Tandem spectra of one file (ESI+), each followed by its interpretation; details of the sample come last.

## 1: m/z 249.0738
95.0856=22 = C7H11+, 124.0872=15, 159.0811=8, 161.0118=7, 161.0967=27, 187.0754=6, 208.9439=6, 215.1278=7, 226.0454=8, 249.0735=100 = precursor
Interpretation: Likely formula C11H14O5 ([M+Na]+, ion C11H14NaO5+). A better scan would help confirm this. Elutes at 2.0 min.

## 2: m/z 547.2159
87.0442=16 = C4H7O2+, 89.0598=100 = C4H9O2+, 103.0389=29 = C4H7O3+, 131.0705=4 = C6H11O3+, 133.0859=56 = C6H13O3+, 177.1123=12 = C8H17O4+, 204.0745=4, 401.1567=20 = C20H26NaO7+, 429.3644=4, 547.2142=17 = precursor
Interpretation: Likely formula C26H36O11 ([M+Na]+, ion C26H36NaO11+). A better scan would help confirm this. Elutes at 2.1 min.

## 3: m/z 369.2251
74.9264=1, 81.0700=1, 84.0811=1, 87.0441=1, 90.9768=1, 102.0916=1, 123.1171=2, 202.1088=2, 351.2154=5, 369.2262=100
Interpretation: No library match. No formula scored well. Neutral losses: H2O to 351.2154. By mass alone: 123.1171 C9H15+, 87.0441 C4H7O2+, 84.0811 C5H10N+, 81.0700 C6H9+. Often a marker: 84.0811 (lysine or pipecolate immonium); isomers are possible. Elutes at 2.1 min.

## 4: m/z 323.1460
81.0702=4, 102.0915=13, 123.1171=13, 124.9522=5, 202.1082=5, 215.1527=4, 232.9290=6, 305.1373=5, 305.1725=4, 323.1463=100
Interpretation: Ion formula C15H24NaO6+; adduct and structure open. A better scan would help confirm this. Elutes at 2.1 min.

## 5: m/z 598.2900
84.0812=7, 102.0916=31, 167.0707=23 = C9H11O3+, 181.0498=30 = C9H9O4+, 205.0474=63, 233.0811=23 = C13H13O4+, 249.1125=100 = C14H17O4+, 250.1155=10, 263.0927=9 = C14H15O5+, 417.1540=11
Interpretation: Ion formula probably C29H44NO12+. A better scan would help confirm this. Elutes at 2.1 min.

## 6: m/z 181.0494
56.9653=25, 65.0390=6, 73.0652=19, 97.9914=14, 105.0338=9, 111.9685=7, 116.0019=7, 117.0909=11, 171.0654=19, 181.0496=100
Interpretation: Ion formula C9H9O4+; adduct and structure open. May be an in-source fragment. Elutes at 2.1 min.

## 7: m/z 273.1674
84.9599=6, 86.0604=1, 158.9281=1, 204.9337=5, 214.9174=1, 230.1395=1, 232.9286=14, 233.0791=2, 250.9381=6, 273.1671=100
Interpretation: Likely inorganic or metal-containing ion. Elutes at 2.1 min.

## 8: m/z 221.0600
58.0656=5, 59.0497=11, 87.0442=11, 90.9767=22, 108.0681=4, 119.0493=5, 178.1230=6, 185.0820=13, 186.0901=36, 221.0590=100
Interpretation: Ion formula C10H10ClN4+; adduct and structure open. A better scan would help confirm this. Elutes at 2.2 min.

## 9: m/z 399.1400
71.0858=23 = C5H11+, 73.0286=7 = C3H5O2+, 85.1006=8 = C6H13+, 101.0598=11 = C5H9O2+, 111.0442=19 = C6H7O2+, 126.1369=6, 129.0543=9 = C6H9O3+, 147.0649=7 = C6H11O4+, 202.0600=12 = C10H11NaO3+•, 399.1439=100 = precursor
Interpretation: Ion formula probably C20H24NaO7+. Elutes at 2.2 min.

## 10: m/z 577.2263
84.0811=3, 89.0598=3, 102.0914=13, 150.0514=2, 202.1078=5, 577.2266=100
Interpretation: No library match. No formula scored well. By mass alone: 89.0598 C4H9O2+, 84.0811 C5H10N+. Often a marker: 89.0598 (polyethylene glycol unit), 84.0811 (lysine or pipecolate immonium); isomers are possible. Elutes at 2.2 min.

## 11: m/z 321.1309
102.0914=1, 123.1167=2 = C9H15+, 181.0495=2 = C9H9O4+, 321.1307=100 = precursor
Interpretation: Likely formula C15H22O6 ([M+Na]+, ion C15H22NaO6+). A better scan would help confirm this. Elutes at 2.2 min.

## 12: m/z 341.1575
74.0969=1, 80.9479=1, 99.0443=1 = C5H7O2+, 109.0651=1 = C7H9O+, 155.1064=1 = C9H15O2+, 261.1479=1 = C14H22NaO3+ loss of CH4O4, 267.1567=3 = C13H24NaO4+ loss of C2H2O3, 301.0951=1, 323.1834=1, 341.1576=100 = precursor
Interpretation: Ion formula probably C15H26NaO7+. This ion alone may not settle the call. Elutes at 2.3 min.

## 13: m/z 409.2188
73.0287=3 = C3H5O2+, 80.0546=3, 80.9480=3, 87.0441=13 = C4H7O2+, 89.0599=18 = C4H9O2+, 103.0393=11 = C4H7O3+, 133.0861=17 = C6H13O3+, 179.0694=3 = C10H11O3+, 391.2098=14 = C20H32NaO6+ loss of H2O, 409.2207=100 = precursor
Interpretation: Likely formula C20H34O7 ([M+Na]+, ion C20H34NaO7+). Elutes at 2.3 min.

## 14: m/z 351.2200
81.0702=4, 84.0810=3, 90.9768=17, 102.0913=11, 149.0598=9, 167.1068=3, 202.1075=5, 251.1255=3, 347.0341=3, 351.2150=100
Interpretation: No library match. No formula scored well. By mass alone: 84.0810 C5H10N+, 81.0702 C6H9+. Often a marker: 84.0810 (lysine or pipecolate immonium); isomers are possible. Elutes at 2.3 min.

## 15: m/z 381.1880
57.0198=3, 79.0547=3 = C6H7+, 94.8867=3, 107.0487=3 = C7H7O+, 225.1094=5 = C10H18NaO4+, 244.8298=3, 321.1673=6 = C16H26NaO5+ loss of C2H4O2, 363.1785=5 = C18H28NaO6+ loss of H2O, 381.1877=100 = precursor
Interpretation: Likely formula C18H30O7 ([M+Na]+, ion C18H30NaO7+). Elutes at 2.3 min.

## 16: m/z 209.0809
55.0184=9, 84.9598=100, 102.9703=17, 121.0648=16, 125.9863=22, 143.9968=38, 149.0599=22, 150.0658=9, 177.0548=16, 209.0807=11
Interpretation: Ion formula C11H13O4+; adduct and structure open. A better scan would help confirm this. Much of the strong signal is not assigned to this ion. Elutes at 2.3 min.

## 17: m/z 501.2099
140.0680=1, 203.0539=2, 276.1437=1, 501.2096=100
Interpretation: Ion formula probably C25H34NaO9+. A better scan would help confirm this. Elutes at 2.3 min.

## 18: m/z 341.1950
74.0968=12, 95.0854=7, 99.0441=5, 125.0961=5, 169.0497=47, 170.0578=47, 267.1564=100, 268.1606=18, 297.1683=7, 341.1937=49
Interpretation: Ion formula probably C18H29O6+. This ion alone may not settle the call. Elutes at 2.4 min.

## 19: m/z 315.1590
105.0336=16 = C7H5O+, 107.0492=54 = C7H7O+, 108.0525=4, 121.0652=1, 133.0649=34 = C9H9O+, 134.0683=3, 149.0599=100 = C9H9O2+, 150.0632=11, 177.0917=2, 191.1069=2
Interpretation: Likely Platyphyllonol, O=C(CCc1ccc(O)cc1)CC(O)CCc1ccc(O)cc1 or a close isomer (C19H22O4, [M+H]+). Elutes at 2.4 min.
Candidates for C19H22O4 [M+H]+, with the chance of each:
Platyphyllonol, O=C(CCc1ccc(O)cc1)CC(O)CCc1ccc(O)cc1 0.36
something else 0.64

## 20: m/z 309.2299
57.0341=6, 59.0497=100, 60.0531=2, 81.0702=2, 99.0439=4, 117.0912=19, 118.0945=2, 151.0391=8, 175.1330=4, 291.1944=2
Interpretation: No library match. No formula scored well. By mass alone: 59.0497 C3H7O+, 57.0341 C3H5O+. Elutes at 2.4 min.

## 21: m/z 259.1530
69.0702=17 = C5H9+, 81.0701=40 = C6H9+, 93.0699=33 = C7H9+, 95.0855=30 = C7H11+, 121.1014=90 = C9H13+, 139.1118=100 = C9H15O+, 186.0627=26, 203.1279=93 = C10H19O4+ loss of C3H4O, 241.1440=26 = C13H21O4+ loss of H2O, 259.1532=86 = precursor
Interpretation: Likely formula C13H22O5 ([M+H]+, ion C13H23O5+). Elutes at 2.5 min.

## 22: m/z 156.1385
56.9653=9, 57.0704=18 = C4H9+ loss of C5H9NO, 72.0811=100 = C4H10N+ loss of C5H8O, 72.9375=16, 73.0844=5, 90.9477=5, 97.0649=7 = C6H9O+ loss of C3H9N, 113.9638=32, 115.9641=14, 131.9743=13
Interpretation: Likely formula C9H17NO ([M+H]+, ion C9H18NO+). Elutes at 2.5 min.

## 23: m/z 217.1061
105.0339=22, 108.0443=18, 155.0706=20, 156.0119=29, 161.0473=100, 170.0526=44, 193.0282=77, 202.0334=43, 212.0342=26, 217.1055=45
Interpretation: Ion formula probably C10H17O5+. A better scan would help confirm this. Much of the strong signal is not assigned to this ion. Elutes at 2.6 min.

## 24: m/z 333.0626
105.0332=1 = C7H5O+, 149.0598=11 = C9H9O2+, 150.0627=1, 177.0516=1 = C8H10NaO3+, 240.0053=1 = C6H7N3NaO4S+ loss of C6H7N, 333.0627=100 = precursor
Interpretation: Tentatively Sulfadimethoxine, COc1cc(NS(=O)(=O)c2ccc(N)cc2)nc(OC)n1 (C12H14N4O4S, [M+Na]+). This ion alone may not settle the call. Elutes at 2.6 min.

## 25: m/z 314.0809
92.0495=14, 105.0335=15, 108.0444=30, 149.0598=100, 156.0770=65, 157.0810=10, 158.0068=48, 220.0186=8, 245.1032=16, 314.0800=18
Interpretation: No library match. Formula candidates: C12H16N3O5S+, score 0.52. Top candidate: [M+H]+ of C12H15N3O5S. If C12H16N3O5S+: fragment formulas: 220.0186 C9H6N3O2S+, 156.0770 C6H10N3O2+, 149.0598 C9H9O2+, 108.0444 C6H6NO+, 105.0335 C7H5O+, 92.0495 C6H6N+. Elutes at 2.6 min.

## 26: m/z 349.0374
81.0702=33 = C6H9+, 95.0854=30 = C7H11+, 99.0441=52 = C5H7O2+, 107.0493=100 = C7H7O+, 125.0968=30 = C8H13O+, 167.0701=47, 173.0597=40, 181.0490=41, 189.1125=30 = C10H13N4+, 349.0350=48 = precursor
Interpretation: [M+K]+ of C12H14N4O4S, probably Sulfadimethoxine, COc1cc(NS(=O)(=O)c2ccc(N)cc2)nc(OC)n1. A better scan would help confirm this. Elutes at 2.6 min.
Candidates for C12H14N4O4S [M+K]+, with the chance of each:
Sulfadimethoxine, COc1cc(NS(=O)(=O)c2ccc(N)cc2)nc(OC)n1 0.77
something else 0.23

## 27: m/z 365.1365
67.0547=4 = C5H7+, 90.9768=12, 107.0849=5 = C8H11+, 123.0415=4 = C5H8NaO2+, 135.1180=4, 189.1116=5 = C9H17O4+, 249.1091=30 = C12H18NaO4+, 282.9075=4, 307.1499=5, 365.1369=100 = precursor
Interpretation: Ion formula probably C20H22NaO5+. Elutes at 2.6 min.

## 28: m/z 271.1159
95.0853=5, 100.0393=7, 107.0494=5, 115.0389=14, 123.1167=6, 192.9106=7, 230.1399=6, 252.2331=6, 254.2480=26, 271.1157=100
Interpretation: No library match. No formula scored well. By mass alone: 123.1167 C9H15+, 115.0389 C5H7O3+, 100.0393 C4H6NO2+, 95.0853 C7H11+. Elutes at 2.7 min.

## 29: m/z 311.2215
71.0495=51 = C4H7O+, 105.0702=42 = C8H9+, 107.0856=58 = C8H11+, 109.1012=43 = C8H13+, 123.0802=49 = C8H11O+, 125.0959=48 = C8H13O+, 127.1115=63 = C8H15O+, 156.0113=100, 156.0765=82, 193.1589=26 = C13H21O+
Interpretation: Ion formula C18H31O4+; adduct and structure open. Elutes at 2.7 min.

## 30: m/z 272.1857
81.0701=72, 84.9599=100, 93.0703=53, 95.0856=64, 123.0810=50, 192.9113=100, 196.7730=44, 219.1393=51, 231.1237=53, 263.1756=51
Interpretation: Likely formula C14H22O4 ([M+NH4]+, ion C14H26NO4+). Elutes at 2.7 min.

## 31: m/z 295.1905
81.0701=11 = C6H9+, 90.9768=21, 95.0858=11 = C7H11+, 125.0599=35 = C7H9O2+, 127.1116=25 = C8H15O+, 135.1168=19 = C10H15+, 191.1065=11 = C12H15O2+, 209.1174=100 = C12H17O3+ loss of C5H10O, 271.0850=20, 295.1880=25 = precursor
Interpretation: Likely formula C17H26O4 ([M+H]+, ion C17H27O4+). Elutes at 2.8 min.

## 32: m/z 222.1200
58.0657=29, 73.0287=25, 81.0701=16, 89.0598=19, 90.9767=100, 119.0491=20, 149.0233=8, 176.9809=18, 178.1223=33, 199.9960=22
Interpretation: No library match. No formula scored well. By mass alone: 89.0598 C4H9O2+, 81.0701 C6H9+, 73.0287 C3H5O2+, 58.0657 C3H8N+. Often a marker: 89.0598 (polyethylene glycol unit); isomers are possible. Elutes at 2.8 min.

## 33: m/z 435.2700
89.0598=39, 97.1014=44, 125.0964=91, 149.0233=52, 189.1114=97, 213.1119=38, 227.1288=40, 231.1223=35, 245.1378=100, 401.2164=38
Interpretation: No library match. Formula candidates: C20H39N2O8+, score 0.13. By mass alone: 125.0964 C8H13O+, 97.1014 C7H13+, 89.0598 C4H9O2+. Often a marker: 89.0598 (polyethylene glycol unit); isomers are possible. Elutes at 2.9 min.

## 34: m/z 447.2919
123.0805=22 = C8H11O+, 125.0961=21 = C8H13O+, 133.0649=7 = C9H9O+, 151.0751=6 = C9H11O2+, 189.1112=11 = C9H17O4+, 227.1280=33 = C12H19O4+, 243.1216=6, 245.1386=14 = C12H21O5+, 413.2159=13, 447.2933=100 = precursor
Interpretation: Tentatively PPG (7), CC(O)COC(C)COC(C)COC(C)COC(C)COC(C)COC(C)CO (C21H44O8, [M+Na]+). Class: Organooxygen compounds. This ion alone may not settle the call. Elutes at 2.9 min.

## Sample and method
Acquired on: Q Exactive
Study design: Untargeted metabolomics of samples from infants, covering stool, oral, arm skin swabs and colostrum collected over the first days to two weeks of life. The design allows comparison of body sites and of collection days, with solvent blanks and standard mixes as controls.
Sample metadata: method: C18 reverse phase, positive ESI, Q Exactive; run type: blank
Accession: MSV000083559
